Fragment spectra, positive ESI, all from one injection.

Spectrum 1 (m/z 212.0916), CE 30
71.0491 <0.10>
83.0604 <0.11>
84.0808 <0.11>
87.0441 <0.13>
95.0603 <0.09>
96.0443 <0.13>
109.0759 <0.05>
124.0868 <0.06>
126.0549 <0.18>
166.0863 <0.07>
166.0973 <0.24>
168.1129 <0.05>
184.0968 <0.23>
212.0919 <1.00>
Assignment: Likely formula C10H13NO4 ([M+H]+, ion C10H14NO4+).
Peaks:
- 71.0491 C4H7O+
- 84.0808 C5H10N+
- 87.0441 C4H7O2+
- 96.0443 C5H6NO+
- 126.0549 C6H8NO2+ loss of C4H6O2
- 166.0863 C9H12NO2+ loss of CH2O2
- 184.0968 C9H14NO3+ loss of CO
- 212.0919 C10H14NO4+ (precursor)

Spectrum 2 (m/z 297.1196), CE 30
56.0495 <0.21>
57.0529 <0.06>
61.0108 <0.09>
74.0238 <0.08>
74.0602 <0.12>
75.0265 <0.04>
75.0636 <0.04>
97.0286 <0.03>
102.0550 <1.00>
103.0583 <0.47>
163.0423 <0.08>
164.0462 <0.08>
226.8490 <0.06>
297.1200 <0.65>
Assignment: By mass alone: 102.0550 C4H8NO2+, 74.0602 C3H8NO+, 74.0238 C2H4NO2+, 56.0495 C3H6N+. No formula scored well. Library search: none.

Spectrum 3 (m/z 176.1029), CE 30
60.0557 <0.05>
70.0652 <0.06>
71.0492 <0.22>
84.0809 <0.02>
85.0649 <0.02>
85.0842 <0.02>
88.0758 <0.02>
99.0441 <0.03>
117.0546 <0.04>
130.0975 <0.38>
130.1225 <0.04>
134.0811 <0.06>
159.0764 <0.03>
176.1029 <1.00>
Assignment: Tentatively 5-Guanidino-2-hydroxypentanoic acid, N=C(N)NCCCC(O)C(=O)O (C6H13N3O3, [M+H]+).
Peaks:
- 70.0652 C4H8N+
- 71.0492 C4H7O+
- 84.0809 C5H10N+ loss of CH4N2O3
- 85.0649 C5H9O+ loss of CH5N3O2
- 88.0758 C4H10NO+ loss of C2H4N2O2
- 99.0441 C5H7O2+ loss of CH7N3O
- 117.0546 C5H9O3+ loss of CH5N3
- 130.0975 C5H12N3O+ loss of CH2O2
- 134.0811 C5H12NO3+ loss of CH2N2
- 159.0764 C6H11N2O3+ loss of NH3
- 176.1029 C6H14N3O3+ (precursor)
Ranked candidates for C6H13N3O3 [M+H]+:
- 5-Guanidino-2-hydroxypentanoic acid, N=C(N)NCCCC(O)C(=O)O (0.61)
- none of these (0.39)

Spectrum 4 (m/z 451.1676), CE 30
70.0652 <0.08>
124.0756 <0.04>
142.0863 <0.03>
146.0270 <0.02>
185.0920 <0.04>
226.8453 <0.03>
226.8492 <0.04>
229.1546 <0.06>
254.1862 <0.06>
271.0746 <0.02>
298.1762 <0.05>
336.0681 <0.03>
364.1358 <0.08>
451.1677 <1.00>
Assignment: By mass alone: 142.0863 C7H12NO2+, 124.0756 C7H10NO+, 70.0652 C4H8N+. No formula scored well. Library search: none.

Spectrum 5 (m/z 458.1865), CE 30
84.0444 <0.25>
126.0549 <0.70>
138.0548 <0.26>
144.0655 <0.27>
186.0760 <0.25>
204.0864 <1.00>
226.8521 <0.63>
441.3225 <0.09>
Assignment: [M+H]+ of C17H31NO13; a weak lead is CC(=O)NC1C(OC2C(O)C(CO)OC(OC(CO)CO)C2O)OC(CO)C(O)C1O or something close to it. Likely class: Organooxygen compounds.
Peaks:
- 84.0444 C4H6NO+
- 126.0549 C6H8NO2+
- 138.0548 C7H8NO2+
- 144.0655 C6H10NO3+
- 186.0760 C8H12NO4+
- 204.0864 C8H14NO5+
Ranked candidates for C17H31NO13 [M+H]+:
- CC(=O)NC1C(OC2C(OCC(O)CO)OC(CO)C(O)C2O)OC(CO)C(O)C1O (0.20)
- CC(=O)NC1C(OC2C(O)C(CO)OC(OC(CO)CO)C2O)OC(CO)C(O)C1O (0.11)
- CC(=O)NC1C(OC2C(O)C(CO)OC(OCC(O)CO)C2O)OC(CO)C(O)C1O (0.08)
- CC(=O)NC1C(OCC2OC(OCC(O)CO)C(O)C(O)C2O)OC(CO)C(O)C1O (0.07)
- CC(=O)NC1C(OCC(O)CO)OC(CO)C(OC2OC(CO)C(O)C(O)C2O)C1O (0.05)
- none of these (0.49)

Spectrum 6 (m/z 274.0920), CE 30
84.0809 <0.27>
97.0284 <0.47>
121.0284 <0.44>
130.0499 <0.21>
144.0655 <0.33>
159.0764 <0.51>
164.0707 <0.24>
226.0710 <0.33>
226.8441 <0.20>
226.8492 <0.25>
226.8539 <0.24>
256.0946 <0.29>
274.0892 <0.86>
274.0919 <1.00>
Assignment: Tentative composition C11H16NO7+.
Peaks:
- 84.0809 C5H10N+
- 97.0284 C5H5O2+
- 121.0284 C7H5O2+
- 130.0499 C5H8NO3+
- 144.0655 C6H10NO3+
- 164.0707 C9H10NO2+
- 226.0710 C10H12NO5+ loss of CH4O2
- 274.0892 C11H16NO7+ (precursor)
- 274.0919 C11H16NO7+ (precursor)

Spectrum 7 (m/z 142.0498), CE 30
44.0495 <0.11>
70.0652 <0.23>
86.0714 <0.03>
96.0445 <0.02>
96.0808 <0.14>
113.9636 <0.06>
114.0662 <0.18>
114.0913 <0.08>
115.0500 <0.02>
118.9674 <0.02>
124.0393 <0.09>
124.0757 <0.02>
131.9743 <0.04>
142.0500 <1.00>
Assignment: Tentative composition C6H8NO3+.

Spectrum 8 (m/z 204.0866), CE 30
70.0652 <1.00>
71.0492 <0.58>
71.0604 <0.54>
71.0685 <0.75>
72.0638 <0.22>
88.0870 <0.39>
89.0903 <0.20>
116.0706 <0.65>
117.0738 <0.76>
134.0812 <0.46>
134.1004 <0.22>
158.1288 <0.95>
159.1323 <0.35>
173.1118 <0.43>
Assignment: The ion is C8H14NO5+. Another ion of the same compound would help confirm this.
